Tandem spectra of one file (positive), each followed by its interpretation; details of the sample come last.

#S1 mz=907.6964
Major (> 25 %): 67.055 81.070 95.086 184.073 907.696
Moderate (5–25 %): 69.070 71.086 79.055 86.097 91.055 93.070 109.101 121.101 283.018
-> Low-mass fragments fit 121.101 C9H13+, 109.101 C8H13+, 95.086 C7H11+, 93.070 C7H9+, 91.055 C7H7+, 86.097 C5H12N+, 81.070 C6H9+, 79.055 C6H7+, 71.086 C5H11+, 69.070 C5H9+, 67.055 C5H7+. Retention time: 281 s.

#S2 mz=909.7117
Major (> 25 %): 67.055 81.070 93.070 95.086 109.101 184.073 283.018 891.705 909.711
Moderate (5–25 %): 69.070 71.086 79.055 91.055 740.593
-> Mass differences fit H2O to 891.705. Low-mass fragments fit 109.101 C8H13+, 95.086 C7H11+, 93.070 C7H9+, 91.055 C7H7+, 81.070 C6H9+, 79.055 C6H7+, 71.086 C5H11+, 69.070 C5H9+, 67.055 C5H7+. Retention time: 293 s.

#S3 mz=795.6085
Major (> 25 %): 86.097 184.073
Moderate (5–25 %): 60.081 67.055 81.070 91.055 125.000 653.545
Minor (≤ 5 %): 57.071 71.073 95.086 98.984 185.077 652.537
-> Probably PC O-38:5, C46H84NO7P, as [M+H]+. The selected precursor is its M+1 isotope peak. (p = 0.81). Retention time: 316 s.

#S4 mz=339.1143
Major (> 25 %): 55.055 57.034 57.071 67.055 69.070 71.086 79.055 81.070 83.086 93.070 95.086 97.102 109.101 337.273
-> Low-mass fragments fit 109.101 C8H13+, 97.102 C7H13+, 95.086 C7H11+, 93.070 C7H9+, 83.086 C6H11+, 81.070 C6H9+, 79.055 C6H7+, 71.086 C5H11+, 69.070 C5H9+, 67.055 C5H7+, 57.071 C4H9+, 57.034 C3H5O+, 55.055 C4H7+. Tentative formulas, best first: C20H20O3P+ (score 0.50, explains 88%); C21H20ClO2+ (score 0.46, explains 88%). Retention time: 344 s.

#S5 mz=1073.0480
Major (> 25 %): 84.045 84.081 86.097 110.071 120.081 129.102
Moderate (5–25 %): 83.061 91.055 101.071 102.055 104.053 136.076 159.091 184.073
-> Low-mass fragments fit 159.091 C10H11N2+, 120.081 C8H10N+, 110.071 C5H8N3+, 102.055 C4H8NO2+, 101.071 C4H9N2O+, 91.055 C7H7+, 86.097 C5H12N+, 84.081 C5H10N+, 84.045 C4H6NO+, 83.061 C4H7N2+. Retention time: 346 s.

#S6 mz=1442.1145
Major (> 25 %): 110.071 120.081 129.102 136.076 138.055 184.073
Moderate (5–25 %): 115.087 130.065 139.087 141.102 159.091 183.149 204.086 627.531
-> Low-mass fragments fit 159.091 C10H11N2+, 130.065 C9H8N+, 120.081 C8H10N+, 115.087 C5H11N2O+, 110.071 C5H8N3+. Retention time: 346 s.

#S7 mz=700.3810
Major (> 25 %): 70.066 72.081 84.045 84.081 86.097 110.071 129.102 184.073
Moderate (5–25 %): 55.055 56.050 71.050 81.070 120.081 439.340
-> Low-mass fragments fit 120.081 C8H10N+, 110.071 C5H8N3+, 86.097 C5H12N+, 84.081 C5H10N+, 84.045 C4H6NO+, 81.070 C6H9+, 72.081 C4H10N+, 71.050 C4H7O+, 70.066 C4H8N+, 56.050 C3H6N+, 55.055 C4H7+. Retention time: 347 s.

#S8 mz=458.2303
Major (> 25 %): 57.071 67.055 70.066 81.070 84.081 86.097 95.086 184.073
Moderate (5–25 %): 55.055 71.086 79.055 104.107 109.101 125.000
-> Low-mass fragments fit 109.101 C8H13+, 104.107 C5H14NO+, 95.086 C7H11+, 86.097 C5H12N+, 84.081 C5H10N+, 81.070 C6H9+, 79.055 C6H7+, 71.086 C5H11+, 70.066 C4H8N+, 67.055 C5H7+, 57.071 C4H9+, 55.055 C4H7+. Tentative formulas, best first: C22H37NO7P+ (score 0.37, explains 100%); C29H32NO4+ (score 0.09, explains 93%). Retention time: 347 s.

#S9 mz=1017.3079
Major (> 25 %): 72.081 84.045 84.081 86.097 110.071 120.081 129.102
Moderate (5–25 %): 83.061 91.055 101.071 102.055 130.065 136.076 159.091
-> Low-mass fragments fit 159.091 C10H11N2+, 130.065 C9H8N+, 120.081 C8H10N+, 110.071 C5H8N3+, 102.055 C4H8NO2+, 101.071 C4H9N2O+, 91.055 C7H7+, 86.097 C5H12N+, 84.081 C5H10N+, 84.045 C4H6NO+, 83.061 C4H7N2+, 72.081 C4H10N+. Retention time: 353 s.

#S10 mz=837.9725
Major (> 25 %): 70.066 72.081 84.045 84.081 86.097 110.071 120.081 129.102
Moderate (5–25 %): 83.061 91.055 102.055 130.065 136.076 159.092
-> Low-mass fragments fit 159.092 C10H11N2+, 130.065 C9H8N+, 120.081 C8H10N+, 110.071 C5H8N3+, 102.055 C4H8NO2+, 91.055 C7H7+, 86.097 C5H12N+, 84.081 C5H10N+, 84.045 C4H6NO+, 83.061 C4H7N2+, 72.081 C4H10N+, 70.066 C4H8N+. Retention time: 354 s.

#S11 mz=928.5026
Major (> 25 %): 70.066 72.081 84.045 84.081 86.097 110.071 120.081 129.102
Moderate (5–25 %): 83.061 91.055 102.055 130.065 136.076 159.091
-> Low-mass fragments fit 159.091 C10H11N2+, 130.065 C9H8N+, 120.081 C8H10N+, 110.071 C5H8N3+, 102.055 C4H8NO2+, 91.055 C7H7+, 86.097 C5H12N+, 84.081 C5H10N+, 84.045 C4H6NO+, 83.061 C4H7N2+, 72.081 C4H10N+, 70.066 C4H8N+. Retention time: 355 s.

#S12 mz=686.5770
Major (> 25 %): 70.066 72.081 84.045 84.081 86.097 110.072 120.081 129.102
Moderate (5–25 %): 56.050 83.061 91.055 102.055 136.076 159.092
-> Low-mass fragments fit 159.092 C10H11N2+, 120.081 C8H10N+, 110.072 C5H8N3+, 102.055 C4H8NO2+, 91.055 C7H7+, 86.097 C5H12N+, 84.081 C5H10N+, 84.045 C4H6NO+, 83.061 C4H7N2+, 72.081 C4H10N+, 70.066 C4H8N+, 56.050 C3H6N+. Retention time: 357 s.

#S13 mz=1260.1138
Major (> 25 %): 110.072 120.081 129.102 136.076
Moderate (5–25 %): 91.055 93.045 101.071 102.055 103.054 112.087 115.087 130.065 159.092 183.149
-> Low-mass fragments fit 159.092 C10H11N2+, 130.065 C9H8N+, 120.081 C8H10N+, 115.087 C5H11N2O+, 103.054 C8H7+, 102.055 C4H8NO2+, 101.071 C4H9N2O+, 93.045 C5H5N2+, 91.055 C7H7+. Retention time: 357 s.

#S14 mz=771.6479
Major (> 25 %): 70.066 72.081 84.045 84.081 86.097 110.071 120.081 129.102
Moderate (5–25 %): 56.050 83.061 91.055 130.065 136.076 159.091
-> Low-mass fragments fit 159.091 C10H11N2+, 130.065 C9H8N+, 120.081 C8H10N+, 110.071 C5H8N3+, 91.055 C7H7+, 86.097 C5H12N+, 84.081 C5H10N+, 84.045 C4H6NO+, 83.061 C4H7N2+, 72.081 C4H10N+, 70.066 C4H8N+, 56.050 C3H6N+. Retention time: 358 s.

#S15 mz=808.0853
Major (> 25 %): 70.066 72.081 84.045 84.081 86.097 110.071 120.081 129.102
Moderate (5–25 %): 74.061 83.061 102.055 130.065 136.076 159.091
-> Low-mass fragments fit 159.091 C10H11N2+, 130.065 C9H8N+, 120.081 C8H10N+, 110.071 C5H8N3+, 102.055 C4H8NO2+, 86.097 C5H12N+, 84.081 C5H10N+, 84.045 C4H6NO+, 83.061 C4H7N2+, 74.061 C3H8NO+, 72.081 C4H10N+, 70.066 C4H8N+. Retention time: 359 s.

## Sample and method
Species: Mus musculus
Acquired on: Q Exactive Plus
Run details: health: acute Chagas disease; time: 17 days after infection; treatment: infected, carnitine; strain: C3H/HeJ; method: C8 column, positive mode, Q Exactive Plus; material: liver
Study: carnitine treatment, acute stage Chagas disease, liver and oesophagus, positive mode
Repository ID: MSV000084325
